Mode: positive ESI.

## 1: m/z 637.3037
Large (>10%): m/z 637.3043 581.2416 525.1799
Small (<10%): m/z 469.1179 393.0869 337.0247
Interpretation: Tentative composition C33H51O8P2+. Another ion of the same compound would help confirm this. Retention time: 151 s.
Peaks: m/z 637.3043 precursor | m/z 581.2416 C29H43O8P2+ (loss of C4H8) | m/z 525.1799 C25H35O8P2+ (loss of C8H16) | m/z 469.1179 C21H27O8P2+ (loss of C12H24) | m/z 393.0869 C15H23O8P2+

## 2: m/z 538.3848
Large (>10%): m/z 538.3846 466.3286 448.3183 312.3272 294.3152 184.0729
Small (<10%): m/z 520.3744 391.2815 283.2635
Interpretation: Tentatively the lipid LPC 19:0 (C27H56NO7P, [M+H]+). Retention time: 170 s.
Peaks: m/z 538.3846 precursor | m/z 520.3744 C27H55NO6P+ (loss of H2O) | m/z 466.3286 C23H49NO6P+ (loss of C4H8O) | m/z 448.3183 C23H47NO5P+ (loss of C4H10O2) | m/z 312.3272 C20H42NO+ | m/z 294.3152 C20H40N+ | m/z 283.2635 C18H35O2+ | m/z 184.0729 C5H15NO4P+

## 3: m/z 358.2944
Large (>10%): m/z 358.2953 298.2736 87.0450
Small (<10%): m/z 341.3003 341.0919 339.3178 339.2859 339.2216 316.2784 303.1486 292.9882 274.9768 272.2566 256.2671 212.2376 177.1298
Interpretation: Tentative composition C20H40NO4+. This scan alone may not settle the call. Retention time: 169 s.
Peaks: m/z 358.2953 precursor | m/z 298.2736 C18H36NO2+ (loss of C2H4O2) | m/z 212.2376 C14H30N+ (loss of C6H10O4) | m/z 87.0450 C4H7O2+

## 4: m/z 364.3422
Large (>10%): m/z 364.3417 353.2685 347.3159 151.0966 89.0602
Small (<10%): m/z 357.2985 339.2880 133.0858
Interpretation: [M+NH4]+ of C20H42O4; a weak lead is 2-[2-(2-tetradecoxyethoxy)ethoxy]ethanol, CCCCCCCCCCCCCCOCCOCCOCCO or something close to it. Retention time: 165 s.
Peaks: m/z 364.3417 precursor | m/z 347.3159 C20H43O4+ (loss of NH3) | m/z 151.0966 C6H15O4+
Chance of each structure for C20H42O4 [M+NH4]+: 0.70 2-[2-(2-tetradecoxyethoxy)ethoxy]ethanol, CCCCCCCCCCCCCCOCCOCCOCCO | 0.30 other

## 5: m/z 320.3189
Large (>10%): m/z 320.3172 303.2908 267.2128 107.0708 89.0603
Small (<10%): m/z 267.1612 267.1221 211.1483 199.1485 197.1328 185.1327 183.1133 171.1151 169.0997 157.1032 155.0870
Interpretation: By mass alone: 107.0708 C4H11O3+, 89.0603 C4H9O2+. Formula: undetermined. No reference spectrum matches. Retention time: 163 s.

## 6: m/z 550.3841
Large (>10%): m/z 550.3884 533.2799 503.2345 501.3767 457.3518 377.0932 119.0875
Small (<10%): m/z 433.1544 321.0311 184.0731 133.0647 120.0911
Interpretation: Tentative composition C28H57NO7P+. This scan alone may not settle the call. Retention time: 151 s.

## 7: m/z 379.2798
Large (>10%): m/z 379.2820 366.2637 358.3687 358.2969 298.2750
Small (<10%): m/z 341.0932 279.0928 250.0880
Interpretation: Tentative composition C21H40NaO4+. Another ion of the same compound would help confirm this. Some main peaks are unassigned, so the spectrum may be mixed. Retention time: 169 s.

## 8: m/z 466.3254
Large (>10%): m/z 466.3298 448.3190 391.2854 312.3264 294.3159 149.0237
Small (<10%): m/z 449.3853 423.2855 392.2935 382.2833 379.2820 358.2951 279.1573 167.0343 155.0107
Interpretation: Ion C23H49NO6P+, likely [M+H]+ of C23H48NO6P; structure open. Retention time: 170 s.
Peaks: m/z 466.3298 precursor | m/z 448.3190 C23H47NO5P+ (loss of H2O) | m/z 423.2855 C21H44O6P+ (loss of C2H5N) | m/z 392.2935 C20H43NO4P+ (loss of C3H6O2) | m/z 312.3264 C20H42NO+ (loss of C3H7O5P) | m/z 294.3159 C20H40N+ (loss of C3H9O6P) | m/z 155.0107 C3H8O5P+ | m/z 149.0237 C8H5O3+

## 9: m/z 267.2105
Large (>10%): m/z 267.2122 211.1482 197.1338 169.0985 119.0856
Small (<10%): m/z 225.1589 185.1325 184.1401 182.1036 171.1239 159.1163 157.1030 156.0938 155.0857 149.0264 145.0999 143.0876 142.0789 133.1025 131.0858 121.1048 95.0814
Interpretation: The ion is C20H27+. Retention time: 163 s.

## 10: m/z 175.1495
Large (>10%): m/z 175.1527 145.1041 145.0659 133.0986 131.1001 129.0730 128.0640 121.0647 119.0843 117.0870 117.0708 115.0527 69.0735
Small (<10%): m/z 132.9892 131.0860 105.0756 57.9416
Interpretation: By mass alone: 131.0860 C10H11+, 117.0708 C9H9+. Formula: undetermined. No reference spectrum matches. Retention time: 160 s.

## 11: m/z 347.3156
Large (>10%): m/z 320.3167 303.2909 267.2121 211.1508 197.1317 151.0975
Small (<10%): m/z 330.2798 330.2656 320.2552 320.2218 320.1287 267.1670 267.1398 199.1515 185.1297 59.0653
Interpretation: The ion is C20H43O4+. Another ion of the same compound would help confirm this. Retention time: 164 s.

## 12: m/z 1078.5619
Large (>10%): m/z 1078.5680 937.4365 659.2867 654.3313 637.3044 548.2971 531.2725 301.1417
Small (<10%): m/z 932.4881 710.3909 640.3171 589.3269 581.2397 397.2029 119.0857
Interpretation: Ion C66H80NO12+, likely [2M+NH4]+ of C33H38O6; structure open. Another ion of the same compound would help confirm this. Retention time: 155 s.
Peaks: m/z 1078.5680 precursor | m/z 937.4365 C57H63NO11+• | m/z 932.4881 C63H66NO6+ (loss of C3H14O6) | m/z 659.2867 C38H43O10+ | m/z 654.3313 C36H48NO10+ | m/z 640.3171 C35H46NO10+ | m/z 637.3044 C36H45O10+ | m/z 397.2029 C24H29O5+ | m/z 119.0857 C9H11+

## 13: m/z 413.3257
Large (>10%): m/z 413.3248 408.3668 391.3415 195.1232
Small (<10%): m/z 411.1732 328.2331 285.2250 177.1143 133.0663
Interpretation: The ion is C22H46NaO5+. Another ion of the same compound would help confirm this. Retention time: 154 s.

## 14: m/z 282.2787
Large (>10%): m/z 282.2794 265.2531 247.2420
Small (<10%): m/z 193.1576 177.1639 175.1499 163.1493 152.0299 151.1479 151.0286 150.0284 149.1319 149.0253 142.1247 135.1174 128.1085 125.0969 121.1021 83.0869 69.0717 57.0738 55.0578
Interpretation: Likely the lipid FA 18:1 amide (C18H35NO, [M+H]+). Retention time: 161 s.
Peaks: m/z 282.2794 precursor | m/z 265.2531 C18H33O+ (loss of NH3) | m/z 247.2420 C18H31+ (loss of H2O + NH3) | m/z 151.1479 C11H19+ (loss of C7H17NO) | m/z 149.1319 C11H17+ (loss of C7H19NO) | m/z 135.1174 C10H15+ (loss of C8H21NO) | m/z 128.1085 C7H14NO+ (loss of C11H22) | m/z 125.0969 C8H13O+ (loss of C10H23N) | m/z 121.1021 C9H13+ (loss of C9H23NO) | m/z 83.0869 C6H11+ (loss of C12H25NO)

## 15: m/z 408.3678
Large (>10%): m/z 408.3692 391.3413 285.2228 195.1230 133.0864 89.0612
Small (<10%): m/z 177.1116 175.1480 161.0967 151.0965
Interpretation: [M+NH4]+ of C22H46O5; a weak lead is 2-[2-[2-(2-tetradecoxyethoxy)ethoxy]ethoxy]ethanol, CCCCCCCCCCCCCCOCCOCCOCCOCCO or something close to it. Retention time: 153 s.
Peaks: m/z 408.3692 precursor | m/z 391.3413 C22H47O5+ (loss of NH3) | m/z 195.1230 C8H19O5+ | m/z 175.1480 C13H19+ | m/z 151.0965 C6H15O4+
Chance of each structure for C22H46O5 [M+NH4]+: 0.50 2-[2-[2-(2-tetradecoxyethoxy)ethoxy]ethoxy]ethanol, CCCCCCCCCCCCCCOCCOCCOCCOCCO | 0.50 other

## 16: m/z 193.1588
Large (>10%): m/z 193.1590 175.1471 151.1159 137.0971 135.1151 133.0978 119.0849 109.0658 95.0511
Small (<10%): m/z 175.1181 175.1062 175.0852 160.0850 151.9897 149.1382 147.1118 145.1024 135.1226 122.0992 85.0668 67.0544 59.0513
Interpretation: Ion C13H21O+, likely [M+H]+ of C13H20O; structure open. Retention time: 161 s.

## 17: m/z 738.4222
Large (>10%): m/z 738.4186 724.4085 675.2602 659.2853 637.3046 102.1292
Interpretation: By mass alone: 102.1292 C6H16N+. Tentative formulas, best first: C42H60NO10+ 0.09. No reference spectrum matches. Retention time: 152 s.

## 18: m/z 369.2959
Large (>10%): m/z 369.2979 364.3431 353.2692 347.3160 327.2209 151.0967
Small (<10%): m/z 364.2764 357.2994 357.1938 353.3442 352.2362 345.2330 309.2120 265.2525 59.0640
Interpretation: Tentative composition C20H42NaO4+. Another ion of the same compound would help confirm this. Retention time: 165 s.

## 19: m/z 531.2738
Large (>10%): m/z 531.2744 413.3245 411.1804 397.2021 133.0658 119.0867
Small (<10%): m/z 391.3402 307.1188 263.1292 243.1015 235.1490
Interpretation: Tentative composition C33H39O6+. Another ion of the same compound would help confirm this. Retention time: 154 s.
Peaks: m/z 531.2744 precursor | m/z 411.1804 C24H27O6+ (loss of C9H12) | m/z 397.2021 C24H29O5+ (loss of C9H10O) | m/z 307.1188 C16H19O6+ | m/z 263.1292 C15H19O4+ | m/z 243.1015 C15H15O3+ | m/z 235.1490 C18H19+ | m/z 133.0658 C9H9O+ | m/z 119.0867 C9H11+

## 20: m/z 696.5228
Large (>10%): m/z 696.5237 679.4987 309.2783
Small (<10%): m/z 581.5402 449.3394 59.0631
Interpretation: [M+NH4]+ of C36H70O11; a weak lead is CCCCCCCCC=CCCCCCCCC(=O)OCCOCCOCCOCCOCCOCCOCCOCCOCCO or something close to it. Retention time: 168 s.
Peaks: m/z 696.5237 precursor | m/z 679.4987 C36H71O11+ (loss of NH3) | m/z 309.2783 C20H37O2+
Chance of each structure for C36H70O11 [M+NH4]+: 0.58 CCCCCCCCC=CCCCCCCCC(=O)OCCOCCOCCOCCOCCOCCOCCOCCOCCO | 0.42 other

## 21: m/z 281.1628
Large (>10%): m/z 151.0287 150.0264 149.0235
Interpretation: Tentative composition C16H23O4+. What was isolated is the M+2 isotope of that ion. Retention time: 150 s.

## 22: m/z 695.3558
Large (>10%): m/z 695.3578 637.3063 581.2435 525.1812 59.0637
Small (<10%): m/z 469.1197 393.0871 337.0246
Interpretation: Tentative composition C35H57N2O8P2+. Another ion of the same compound would help confirm this. Retention time: 150 s.
Peaks: m/z 695.3578 precursor | m/z 637.3063 C33H51O8P2+ (loss of C2H6N2) | m/z 581.2435 C29H43O8P2+ (loss of C6H14N2) | m/z 525.1812 C25H35O8P2+ (loss of C10H22N2) | m/z 469.1197 C21H27O8P2+

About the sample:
Sample origin: Mus musculus
Sample: time: 1 year old; sex: male; material: retinal tissue; method: QTOF positive mode
Title: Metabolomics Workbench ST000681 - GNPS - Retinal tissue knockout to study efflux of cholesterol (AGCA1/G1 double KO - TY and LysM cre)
Keywords: Metabolomics Workbench, ST000681, MS analysis
MassIVE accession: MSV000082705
